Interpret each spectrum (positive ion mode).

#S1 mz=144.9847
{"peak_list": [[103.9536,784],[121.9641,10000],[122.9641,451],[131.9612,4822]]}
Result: Reads as inorganic or metal-containing ion. A better scan would help confirm this. tR 10.5 min.

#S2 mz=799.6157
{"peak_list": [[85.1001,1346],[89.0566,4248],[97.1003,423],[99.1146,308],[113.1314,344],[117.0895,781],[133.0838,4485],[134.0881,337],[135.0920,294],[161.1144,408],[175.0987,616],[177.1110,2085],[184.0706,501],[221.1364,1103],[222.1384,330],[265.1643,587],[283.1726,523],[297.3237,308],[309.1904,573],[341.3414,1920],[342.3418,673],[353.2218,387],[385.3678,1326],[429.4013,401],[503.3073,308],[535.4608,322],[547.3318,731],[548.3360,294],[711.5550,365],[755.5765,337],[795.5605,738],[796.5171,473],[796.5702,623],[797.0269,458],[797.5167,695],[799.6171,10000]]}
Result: Small ions: 113.1314 C8H17+, 97.1003 C7H13+, 85.1001 C6H13+. tR 8.2 min.

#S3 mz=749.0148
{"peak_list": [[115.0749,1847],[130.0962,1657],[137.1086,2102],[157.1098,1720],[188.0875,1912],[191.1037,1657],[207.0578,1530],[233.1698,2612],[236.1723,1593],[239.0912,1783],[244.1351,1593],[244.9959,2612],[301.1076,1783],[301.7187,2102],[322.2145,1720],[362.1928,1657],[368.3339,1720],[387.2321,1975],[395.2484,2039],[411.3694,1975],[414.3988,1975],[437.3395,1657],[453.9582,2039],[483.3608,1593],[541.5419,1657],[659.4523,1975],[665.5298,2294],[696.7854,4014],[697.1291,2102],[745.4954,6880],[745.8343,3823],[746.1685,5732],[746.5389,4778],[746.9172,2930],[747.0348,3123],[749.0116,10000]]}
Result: Small ions: 130.0962 C5H12N3O+, 115.0749 C6H11O2+. tR 9.5 min.

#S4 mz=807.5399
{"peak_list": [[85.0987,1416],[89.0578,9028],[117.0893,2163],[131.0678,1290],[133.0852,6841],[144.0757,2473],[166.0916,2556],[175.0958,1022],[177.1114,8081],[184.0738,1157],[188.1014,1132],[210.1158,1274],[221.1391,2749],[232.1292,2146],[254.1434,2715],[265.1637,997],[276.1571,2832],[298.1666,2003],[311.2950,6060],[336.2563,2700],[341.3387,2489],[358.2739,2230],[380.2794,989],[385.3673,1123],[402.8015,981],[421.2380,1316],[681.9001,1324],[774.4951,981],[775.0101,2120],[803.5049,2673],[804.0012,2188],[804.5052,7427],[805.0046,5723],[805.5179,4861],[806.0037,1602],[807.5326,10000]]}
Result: Small ions: 144.0757 C5H10N3O2+. tR 7.8 min.

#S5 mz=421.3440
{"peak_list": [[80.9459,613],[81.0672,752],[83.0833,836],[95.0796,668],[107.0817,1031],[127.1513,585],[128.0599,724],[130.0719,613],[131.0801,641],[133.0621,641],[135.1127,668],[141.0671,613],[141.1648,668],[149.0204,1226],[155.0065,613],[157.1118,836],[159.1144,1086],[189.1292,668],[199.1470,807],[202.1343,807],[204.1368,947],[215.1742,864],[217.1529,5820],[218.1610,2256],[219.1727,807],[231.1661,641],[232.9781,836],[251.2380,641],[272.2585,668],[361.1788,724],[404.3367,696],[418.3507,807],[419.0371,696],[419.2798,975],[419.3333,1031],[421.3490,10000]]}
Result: Small ions: 131.0801 C5H11N2O2+. tR 8.5 min.

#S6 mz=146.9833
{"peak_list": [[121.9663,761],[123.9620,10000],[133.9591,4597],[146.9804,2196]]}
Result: Reads as inorganic or metal-containing ion. A better scan would help confirm this. tR 10.4 min.

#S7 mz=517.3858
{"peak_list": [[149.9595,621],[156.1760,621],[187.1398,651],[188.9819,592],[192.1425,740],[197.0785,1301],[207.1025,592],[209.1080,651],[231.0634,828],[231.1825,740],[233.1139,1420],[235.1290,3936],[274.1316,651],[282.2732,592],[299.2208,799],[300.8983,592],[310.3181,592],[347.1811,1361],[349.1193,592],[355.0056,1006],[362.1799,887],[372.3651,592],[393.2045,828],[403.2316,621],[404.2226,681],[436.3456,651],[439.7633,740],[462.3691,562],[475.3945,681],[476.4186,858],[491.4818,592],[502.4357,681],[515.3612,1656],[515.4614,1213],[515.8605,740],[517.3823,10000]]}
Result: Ion formula probably C32H53O5+. A better scan would help confirm this. tR 8.6 min.

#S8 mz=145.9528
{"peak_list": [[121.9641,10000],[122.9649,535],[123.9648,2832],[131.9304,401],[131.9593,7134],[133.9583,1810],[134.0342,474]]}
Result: Reads as inorganic or metal-containing ion. tR 10.3 min.

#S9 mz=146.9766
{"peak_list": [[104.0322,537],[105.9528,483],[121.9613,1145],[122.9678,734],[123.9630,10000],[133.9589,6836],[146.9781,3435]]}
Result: Reads as inorganic or metal-containing ion. tR 10.1 min.

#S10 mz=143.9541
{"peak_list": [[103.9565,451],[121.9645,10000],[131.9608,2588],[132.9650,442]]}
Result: Reads as inorganic or metal-containing ion. tR 10.5 min.

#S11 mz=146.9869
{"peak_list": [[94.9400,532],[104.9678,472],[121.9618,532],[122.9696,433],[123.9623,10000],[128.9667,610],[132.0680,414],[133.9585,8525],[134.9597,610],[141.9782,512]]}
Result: Reads as inorganic or metal-containing ion. tR 10.4 min.

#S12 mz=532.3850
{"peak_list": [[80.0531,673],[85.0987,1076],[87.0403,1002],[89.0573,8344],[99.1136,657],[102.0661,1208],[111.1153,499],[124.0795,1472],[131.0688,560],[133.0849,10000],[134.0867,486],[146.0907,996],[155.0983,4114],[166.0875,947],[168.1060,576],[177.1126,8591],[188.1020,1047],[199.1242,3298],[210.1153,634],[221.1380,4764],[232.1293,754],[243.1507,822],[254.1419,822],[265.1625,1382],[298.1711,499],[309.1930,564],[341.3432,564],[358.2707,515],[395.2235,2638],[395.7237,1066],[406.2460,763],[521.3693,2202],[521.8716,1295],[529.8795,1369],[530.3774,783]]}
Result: Small ions: 146.0907 C5H12N3O2+. tR 8.1 min.

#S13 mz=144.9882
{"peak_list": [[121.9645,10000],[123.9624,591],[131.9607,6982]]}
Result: Reads as inorganic or metal-containing ion. tR 10.3 min.

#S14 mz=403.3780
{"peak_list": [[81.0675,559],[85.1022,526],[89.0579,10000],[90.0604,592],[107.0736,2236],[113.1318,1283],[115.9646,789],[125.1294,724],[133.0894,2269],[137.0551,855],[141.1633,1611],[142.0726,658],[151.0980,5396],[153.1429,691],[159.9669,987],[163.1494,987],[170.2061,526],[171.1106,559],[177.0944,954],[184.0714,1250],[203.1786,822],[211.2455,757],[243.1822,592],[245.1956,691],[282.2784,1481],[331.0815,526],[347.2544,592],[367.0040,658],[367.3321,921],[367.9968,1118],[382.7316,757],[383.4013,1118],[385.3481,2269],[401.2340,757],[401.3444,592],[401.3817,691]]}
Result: Ion C24H51O4+, likely [M+H]+ of C24H50O4; structure open. Much of the strong signal is not assigned to this ion. tR 8.4 min.

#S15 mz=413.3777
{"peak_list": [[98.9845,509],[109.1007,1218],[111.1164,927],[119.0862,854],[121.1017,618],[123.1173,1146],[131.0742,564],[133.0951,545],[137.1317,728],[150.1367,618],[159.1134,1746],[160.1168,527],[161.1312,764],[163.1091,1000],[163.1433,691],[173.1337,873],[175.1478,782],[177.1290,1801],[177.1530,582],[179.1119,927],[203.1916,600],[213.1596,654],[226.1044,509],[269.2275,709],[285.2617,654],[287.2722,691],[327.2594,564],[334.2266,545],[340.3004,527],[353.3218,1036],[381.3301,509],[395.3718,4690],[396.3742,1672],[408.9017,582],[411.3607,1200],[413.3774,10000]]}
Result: Small ions: 163.1433 C7H19N2O2+, 161.1312 C12H17+, 137.1317 C10H17+, 111.1164 C8H15+, 109.1007 C8H13+. tR 8.3 min.

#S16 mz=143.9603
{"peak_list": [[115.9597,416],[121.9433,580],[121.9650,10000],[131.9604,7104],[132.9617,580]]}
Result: Reads as inorganic or metal-containing ion. tR 9.9 min.

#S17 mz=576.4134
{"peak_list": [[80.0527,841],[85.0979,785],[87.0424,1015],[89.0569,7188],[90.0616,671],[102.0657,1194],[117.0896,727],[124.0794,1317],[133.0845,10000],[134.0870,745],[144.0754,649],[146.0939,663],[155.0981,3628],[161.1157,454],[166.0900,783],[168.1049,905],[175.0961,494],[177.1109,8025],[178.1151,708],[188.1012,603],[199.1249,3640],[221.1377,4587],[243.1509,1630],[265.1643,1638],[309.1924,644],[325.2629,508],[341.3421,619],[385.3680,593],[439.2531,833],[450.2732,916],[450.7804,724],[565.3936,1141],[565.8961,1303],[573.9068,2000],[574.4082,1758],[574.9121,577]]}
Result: Ion formula probably C30H58NO9+. This spectrum alone may not be enough to confirm it. tR 8.0 min.
